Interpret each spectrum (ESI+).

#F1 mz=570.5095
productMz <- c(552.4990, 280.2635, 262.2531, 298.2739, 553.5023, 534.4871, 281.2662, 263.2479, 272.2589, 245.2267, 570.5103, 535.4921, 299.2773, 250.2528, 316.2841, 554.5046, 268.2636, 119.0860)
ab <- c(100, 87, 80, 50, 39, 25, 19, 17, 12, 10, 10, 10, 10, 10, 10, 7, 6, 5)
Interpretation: C34H68NO5+; most likely C34H67NO5 as [M+H]+. No structure assigned. Retention 617 s.
Annotated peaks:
  119.0860: C9H11+
  245.2267: C18H29+
  250.2528: C17H32N+
  262.2531: C18H32N+
  268.2636: C17H34NO+
  272.2589: C16H34NO2+
  280.2635: C18H34NO+
  298.2739: C18H36NO2+
  316.2841: C18H38NO3+
  534.4871: C34H64NO3+ (2 H2O lost)
  552.4990: C34H66NO4+ (H2O lost)
  570.5103: C34H68NO5+ (precursor)

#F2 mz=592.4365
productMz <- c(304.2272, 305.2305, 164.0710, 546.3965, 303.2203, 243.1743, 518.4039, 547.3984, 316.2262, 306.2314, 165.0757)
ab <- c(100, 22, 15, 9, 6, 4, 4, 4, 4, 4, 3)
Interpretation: Tentative formulas, best first: C31H63NO7P+ (89% of fragment height). Retention 619 s.

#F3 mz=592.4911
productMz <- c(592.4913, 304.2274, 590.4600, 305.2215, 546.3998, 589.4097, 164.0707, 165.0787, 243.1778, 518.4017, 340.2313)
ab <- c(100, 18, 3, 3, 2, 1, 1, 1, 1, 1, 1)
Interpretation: Likely the lipid Cer 34:1;O4 (C34H67NO5, [M+Na]+). This ion alone may not settle the call. Retention 621 s.
Annotated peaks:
  164.0707: C9H10NO2+
  304.2274: C19H30NO2+
  592.4913: C34H67NNaO5+ (precursor)

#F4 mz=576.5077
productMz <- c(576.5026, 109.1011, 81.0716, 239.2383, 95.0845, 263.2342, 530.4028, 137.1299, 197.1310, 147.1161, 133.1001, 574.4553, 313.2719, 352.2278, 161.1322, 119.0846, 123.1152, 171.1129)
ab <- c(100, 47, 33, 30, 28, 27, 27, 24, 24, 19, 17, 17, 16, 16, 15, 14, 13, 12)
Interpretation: Fragments with one fitting formula: 171.1129 C8H15N2O2+, 161.1322 C12H17+, 147.1161 C11H15+, 109.1011 C8H13+. Retention 624 s.

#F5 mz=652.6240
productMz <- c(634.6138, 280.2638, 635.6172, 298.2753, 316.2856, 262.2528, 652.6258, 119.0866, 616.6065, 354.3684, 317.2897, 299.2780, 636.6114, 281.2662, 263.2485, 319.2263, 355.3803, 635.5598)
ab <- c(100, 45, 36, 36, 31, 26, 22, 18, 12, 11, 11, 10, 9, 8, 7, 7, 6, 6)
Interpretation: C41H82NO4+; most likely C41H81NO4 as [M+H]+. No structure assigned. Class: Sphingolipids. A better scan would help confirm this. Retention 626 s.
Annotated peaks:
  262.2528: C18H32N+
  280.2638: C18H34NO+
  316.2856: C18H38NO3+
  634.6138: C41H80NO3+ (H2O lost)
  652.6258: C41H82NO4+ (precursor)

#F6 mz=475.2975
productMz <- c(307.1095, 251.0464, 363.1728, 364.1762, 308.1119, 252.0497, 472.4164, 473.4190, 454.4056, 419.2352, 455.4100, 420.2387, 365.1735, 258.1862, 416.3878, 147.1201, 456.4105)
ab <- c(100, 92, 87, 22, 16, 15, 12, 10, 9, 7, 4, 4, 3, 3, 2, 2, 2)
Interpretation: C28H44O4P+; most likely C28H43O4P as [M+H]+. No structure assigned. Class: Organic phosphoric acids and derivatives. Retention 628 s.
Possible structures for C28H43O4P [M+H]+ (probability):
  bis(2,4-ditert-butylphenyl) hydrogen phosphate, CC(C)(C)c1ccc(OP(=O)(O)Oc2ccc(C(C)(C)C)cc2C(C)(C)C)c(C(C)(C)C)c1, p=30%
  bis(2,6-ditert-butylphenyl) hydrogen phosphate, CC(C)(C)c1cccc(C(C)(C)C)c1OP(=O)(O)Oc1c(C(C)(C)C)cccc1C(C)(C)C, p=7%
  CC(C)(C)CC(C)(C)c1ccc(OP(=O)(O)Oc2ccc(C(C)(C)CC(C)(C)C)cc2)cc1, p=4%
  bis(3,5-ditert-butylphenyl) hydrogen phosphate, CC(C)(C)c1cc(OP(=O)(O)Oc2cc(C(C)(C)C)cc(C(C)(C)C)c2)cc(C(C)(C)C)c1, p=3%
  other, p=56%
Annotated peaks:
  251.0464: C12H12O4P+
  307.1095: C16H20O4P+
  363.1728: C20H28O4P+
  419.2352: C24H36O4P+ (C4H8 lost)

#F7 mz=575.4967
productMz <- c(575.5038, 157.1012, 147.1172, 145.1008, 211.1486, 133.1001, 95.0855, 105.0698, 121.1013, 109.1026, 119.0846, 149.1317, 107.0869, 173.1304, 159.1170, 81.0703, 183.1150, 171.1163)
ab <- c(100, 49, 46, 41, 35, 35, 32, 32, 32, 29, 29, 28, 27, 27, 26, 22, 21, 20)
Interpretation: Fragments with one fitting formula: 171.1163 C13H15+, 159.1170 C12H15+, 157.1012 C12H13+, 149.1317 C11H17+, 147.1172 C11H15+, 145.1008 C11H13+, 121.1013 C9H13+, 105.0698 C8H9+, 95.0855 C7H11+, 81.0703 C6H9+. Retention 631 s.

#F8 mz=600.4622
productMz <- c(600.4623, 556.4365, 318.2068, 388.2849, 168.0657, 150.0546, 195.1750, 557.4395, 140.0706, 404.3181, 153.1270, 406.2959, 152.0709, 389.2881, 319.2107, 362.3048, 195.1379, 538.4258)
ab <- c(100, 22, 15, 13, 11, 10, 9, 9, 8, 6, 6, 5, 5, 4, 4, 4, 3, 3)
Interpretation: Fragments with one fitting formula: 168.0657 C8H10NO3+, 152.0709 C8H10NO2+, 140.0706 C7H10NO2+. Retention 642 s.

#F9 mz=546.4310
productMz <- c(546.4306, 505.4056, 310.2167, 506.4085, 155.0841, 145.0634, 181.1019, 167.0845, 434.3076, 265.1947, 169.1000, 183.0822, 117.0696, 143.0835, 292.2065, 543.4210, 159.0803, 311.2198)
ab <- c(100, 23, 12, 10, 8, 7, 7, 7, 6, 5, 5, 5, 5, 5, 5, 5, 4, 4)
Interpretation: Fragments with one fitting formula: 117.0696 C9H9+. Retention 651 s.

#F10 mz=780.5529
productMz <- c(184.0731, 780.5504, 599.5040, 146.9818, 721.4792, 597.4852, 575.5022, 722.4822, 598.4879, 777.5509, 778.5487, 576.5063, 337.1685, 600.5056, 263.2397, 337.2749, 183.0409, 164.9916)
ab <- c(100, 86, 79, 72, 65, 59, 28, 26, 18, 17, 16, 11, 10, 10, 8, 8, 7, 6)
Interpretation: Ion formula probably C42H80NNaO8P+. Class: Glycerophospholipids. Retention 660 s.
Annotated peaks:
  146.9818: C2H5NaO4P+
  164.9916: C2H7NaO5P+
  337.2749: C21H37O3+
  599.5040: C39H67O4+
  721.4792: C39H71NaO8P+ (C3H9N lost)

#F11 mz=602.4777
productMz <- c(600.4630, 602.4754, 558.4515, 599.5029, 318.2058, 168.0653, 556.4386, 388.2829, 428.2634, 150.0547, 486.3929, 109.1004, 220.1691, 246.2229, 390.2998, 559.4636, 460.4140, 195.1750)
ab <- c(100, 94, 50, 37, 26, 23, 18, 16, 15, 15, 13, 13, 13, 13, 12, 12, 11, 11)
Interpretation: Ion formula probably C37H64NO5+. Retention 661 s.
Annotated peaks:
  109.1004: C8H13+
  150.0547: C8H8NO2+
  168.0653: C8H10NO3+
  195.1750: C13H23O+
  220.1691: C14H22NO+
  318.2058: C19H28NO3+
  388.2829: C24H38NO3+
  390.2998: C24H40NO3+
  460.4140: C30H54NO2+
  486.3929: C31H52NO3+
  558.4515: C35H60NO4+ (C2H4O lost)
  602.4754: C37H64NO5+ (precursor)

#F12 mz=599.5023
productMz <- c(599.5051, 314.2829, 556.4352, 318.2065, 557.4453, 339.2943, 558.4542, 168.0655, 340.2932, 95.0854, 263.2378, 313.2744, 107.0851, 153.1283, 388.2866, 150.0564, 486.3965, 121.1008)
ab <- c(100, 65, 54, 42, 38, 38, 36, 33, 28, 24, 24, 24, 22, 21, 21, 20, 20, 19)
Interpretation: Fragments with one fitting formula: 168.0655 C8H10NO3+, 121.1008 C9H13+, 107.0851 C8H11+, 95.0854 C7H11+. Retention 662 s.

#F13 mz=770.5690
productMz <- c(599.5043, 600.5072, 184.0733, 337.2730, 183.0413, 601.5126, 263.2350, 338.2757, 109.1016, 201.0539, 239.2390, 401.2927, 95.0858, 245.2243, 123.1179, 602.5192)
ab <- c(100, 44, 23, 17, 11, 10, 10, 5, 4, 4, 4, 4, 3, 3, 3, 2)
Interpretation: Ion formula probably C43H81NO8P+. Retention 662 s.
Annotated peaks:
  109.1016: C8H13+
  183.0413: C5H12O5P+
  184.0733: C5H15NO4P+
  337.2730: C21H37O3+
  599.5043: C39H67O4+

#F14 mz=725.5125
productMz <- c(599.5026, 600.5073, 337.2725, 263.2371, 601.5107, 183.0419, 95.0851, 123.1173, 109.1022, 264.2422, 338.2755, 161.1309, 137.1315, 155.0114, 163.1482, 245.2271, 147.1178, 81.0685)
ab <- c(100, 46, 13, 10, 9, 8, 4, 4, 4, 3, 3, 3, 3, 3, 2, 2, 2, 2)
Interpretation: C41H74O8P+; most likely C41H73O8P as [M+H]+. No structure assigned. Retention 663 s.
Possible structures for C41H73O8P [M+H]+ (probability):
  CCCCCC=CCC=CCCCCCCCC(=O)OCC(COP(=O)(O)OCC)OC(=O)CCCCCCCC=CCC=CCCCCC, p=30%
  CCC=CCC=CCC=CCCCCCCCCCC(=O)OC(COC(=O)CCCCCCCC=CCCCCCC)COP(=O)(O)OCC, p=9%
  other, p=61%
Annotated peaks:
  95.0851: C7H11+
  123.1173: C9H15+
  183.0419: C5H12O5P+
  263.2371: C18H31O+
  337.2725: C21H37O3+
  599.5026: C39H67O4+

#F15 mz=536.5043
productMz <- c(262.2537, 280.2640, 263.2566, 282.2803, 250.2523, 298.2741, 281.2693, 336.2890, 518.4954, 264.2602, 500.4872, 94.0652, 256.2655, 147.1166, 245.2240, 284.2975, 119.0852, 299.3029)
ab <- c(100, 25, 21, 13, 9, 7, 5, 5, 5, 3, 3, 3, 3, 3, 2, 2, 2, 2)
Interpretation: Tentatively the lipid Cer 34:2;O2 (C34H65NO3, [M+H]+). Retention 663 s.
Annotated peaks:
  250.2523: C17H32N+
  262.2537: C18H32N+
  280.2640: C18H34NO+
  298.2741: C18H36NO2+
  336.2890: C21H38NO2+

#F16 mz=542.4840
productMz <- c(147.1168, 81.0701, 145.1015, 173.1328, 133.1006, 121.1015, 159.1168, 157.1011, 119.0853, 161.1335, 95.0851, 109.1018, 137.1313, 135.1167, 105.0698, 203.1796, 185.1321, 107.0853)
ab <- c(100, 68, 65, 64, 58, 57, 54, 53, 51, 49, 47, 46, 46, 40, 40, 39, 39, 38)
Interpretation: Fragments with one fitting formula: 173.1328 C13H17+, 159.1168 C12H15+, 157.1011 C12H13+, 147.1168 C11H15+, 145.1015 C11H13+, 135.1167 C10H15+, 133.1006 C10H13+, 121.1015 C9H13+, 119.0853 C9H11+, 109.1018 C8H13+, 107.0853 C8H11+, 105.0698 C8H9+, 95.0851 C7H11+, 81.0701 C6H9+. Retention 668 s.

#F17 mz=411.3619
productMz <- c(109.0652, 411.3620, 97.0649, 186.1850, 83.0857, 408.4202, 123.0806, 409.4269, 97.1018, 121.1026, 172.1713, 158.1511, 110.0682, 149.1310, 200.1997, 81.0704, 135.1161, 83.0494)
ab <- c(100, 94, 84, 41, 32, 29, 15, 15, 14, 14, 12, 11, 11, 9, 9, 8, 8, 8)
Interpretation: C29H47O+; most likely C29H46O as [M+H]+. No structure assigned. Class: Steroids and steroid derivatives. Retention 668 s.
Possible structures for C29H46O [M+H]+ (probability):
  Stigmasta-4,22-dien-3-one, CCC(C=CC(C)C1CCC2C3CCC4=CC(=O)CCC4(C)C3CCC12C)C(C)C, p=51%
  C=C(CCC(C)C1CCC2C3CCC4=CC(=O)CCC4(C)C3CCC12C)C(C)CC, p=4%
  C=C(CCC(C)C1CCC2C3CCC4=CC(=O)CCC4(C)C3CCC12C)C(C)(C)C, p=3%
  other, p=42%
Annotated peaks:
  81.0704: C6H9+
  83.0494: C5H7O+
  83.0857: C6H11+
  97.0649: C6H9O+
  97.1018: C7H13+
  109.0652: C7H9O+
  123.0806: C8H11O+
  135.1161: C10H15+
  411.3620: C29H47O+ (precursor)

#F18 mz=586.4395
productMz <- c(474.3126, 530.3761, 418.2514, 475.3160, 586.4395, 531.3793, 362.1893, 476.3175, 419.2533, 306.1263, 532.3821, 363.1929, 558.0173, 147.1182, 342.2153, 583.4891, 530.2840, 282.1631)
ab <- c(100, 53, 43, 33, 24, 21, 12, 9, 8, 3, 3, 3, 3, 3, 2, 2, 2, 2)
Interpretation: C36H61NO3P+; most likely C36H60NO3P as [M+H]+. No structure assigned. Class: Benzene and substituted derivatives. Retention 673 s.
Possible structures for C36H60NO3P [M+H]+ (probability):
  CCCCN(CCCC)P(=O)(Oc1ccc(C(C)(C)C)cc1C(C)(C)C)Oc1ccc(C(C)(C)C)cc1C(C)(C)C (in silico), p=11%
  CC(C)(C)c1cc(C(C)(C)C)c(OP(N)(=O)Oc2c(C(C)(C)C)cc(C(C)(C)C)cc2C(C)(C)C)c(C(C)(C)C)c1 (in silico), p=3%
  other, p=86%
Annotated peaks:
  418.2514: C24H37NO3P+
  474.3126: C28H45NO3P+
  530.3761: C32H53NO3P+ (C4H8 lost)
  586.4395: C36H61NO3P+ (precursor)

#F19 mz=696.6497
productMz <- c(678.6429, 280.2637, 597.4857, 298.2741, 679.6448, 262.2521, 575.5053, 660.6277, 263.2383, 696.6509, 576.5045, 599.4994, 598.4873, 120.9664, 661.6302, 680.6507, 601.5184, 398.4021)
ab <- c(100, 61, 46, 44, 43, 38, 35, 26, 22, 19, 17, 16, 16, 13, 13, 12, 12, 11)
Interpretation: Mass differences fit 2 H2O to 660.6277. Retention 676 s.

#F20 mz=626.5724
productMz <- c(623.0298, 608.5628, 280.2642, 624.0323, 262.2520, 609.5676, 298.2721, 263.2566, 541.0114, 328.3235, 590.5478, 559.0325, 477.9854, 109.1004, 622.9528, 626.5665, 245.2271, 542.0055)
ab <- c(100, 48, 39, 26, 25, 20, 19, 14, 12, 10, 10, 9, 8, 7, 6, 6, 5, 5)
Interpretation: The ion is C38H76NO5+. A better scan would help confirm this. Retention 691 s.

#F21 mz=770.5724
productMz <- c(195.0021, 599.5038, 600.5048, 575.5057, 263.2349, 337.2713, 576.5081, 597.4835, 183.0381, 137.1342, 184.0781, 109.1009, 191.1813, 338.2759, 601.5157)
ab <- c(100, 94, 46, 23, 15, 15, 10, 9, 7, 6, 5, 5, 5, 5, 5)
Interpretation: Ion formula probably C43H81NO8P+. Retention 693 s.
Annotated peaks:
  109.1009: C8H13+
  597.4835: C32H70O7P+
  599.5038: C39H67O4+
  601.5157: C39H69O4+

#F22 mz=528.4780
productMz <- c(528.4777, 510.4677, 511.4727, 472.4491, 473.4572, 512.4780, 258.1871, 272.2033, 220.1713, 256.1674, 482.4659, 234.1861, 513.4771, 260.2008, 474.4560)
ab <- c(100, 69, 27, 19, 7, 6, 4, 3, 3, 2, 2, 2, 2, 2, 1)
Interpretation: Ion formula probably C35H62NO2+. Retention 695 s.
Annotated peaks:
  472.4491: C32H58NO+ (C3H4O lost)
  473.4572: C32H59NO+•
  510.4677: C35H60NO+ (H2O lost)
  528.4777: C35H62NO2+ (precursor)

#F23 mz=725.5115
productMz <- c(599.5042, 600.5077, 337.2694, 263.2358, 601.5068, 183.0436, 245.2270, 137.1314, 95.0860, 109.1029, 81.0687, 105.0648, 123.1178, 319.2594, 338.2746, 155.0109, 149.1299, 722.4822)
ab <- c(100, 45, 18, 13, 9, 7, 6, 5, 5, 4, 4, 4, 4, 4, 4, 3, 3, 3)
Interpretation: C41H74O8P+; most likely C41H73O8P as [M+H]+. No structure assigned. Retention 696 s.
Possible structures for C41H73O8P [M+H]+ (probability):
  CCCCCC=CCC=CCCCCCCCC(=O)OCC(COP(=O)(O)OCC)OC(=O)CCCCCCCC=CCC=CCCCCC, p=30%
  CCC=CCC=CCC=CCCCCCCCCCC(=O)OC(COC(=O)CCCCCCCC=CCCCCCC)COP(=O)(O)OCC, p=9%
  other, p=61%
Annotated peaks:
  95.0860: C7H11+
  137.1314: C10H17+
  183.0436: C12H7O2+
  245.2270: C18H29+
  263.2358: C18H31O+
  599.5042: C39H67O4+

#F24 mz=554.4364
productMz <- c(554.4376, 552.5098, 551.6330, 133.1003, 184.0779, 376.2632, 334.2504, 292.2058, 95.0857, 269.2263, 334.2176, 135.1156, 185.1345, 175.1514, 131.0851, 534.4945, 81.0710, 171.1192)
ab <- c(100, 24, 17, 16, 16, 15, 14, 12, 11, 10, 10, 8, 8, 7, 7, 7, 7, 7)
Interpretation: Fragments with one fitting formula: 133.1003 C10H13+, 131.0851 C10H11+, 95.0857 C7H11+. Retention 701 s.

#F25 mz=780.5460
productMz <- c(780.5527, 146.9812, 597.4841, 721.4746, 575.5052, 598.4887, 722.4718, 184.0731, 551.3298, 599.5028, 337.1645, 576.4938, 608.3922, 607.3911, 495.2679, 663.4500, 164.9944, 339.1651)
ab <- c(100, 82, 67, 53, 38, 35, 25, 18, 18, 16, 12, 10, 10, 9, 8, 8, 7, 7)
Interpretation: Not annotated. Retention 711 s.

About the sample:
Source given for the study: food metagenome
Mass spectrometer: maXis
Material: Carrot_juice
Method: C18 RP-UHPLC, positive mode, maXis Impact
Extract: ethanol
Dataset: GFOP - Food - Plate8 normalLQ
Repository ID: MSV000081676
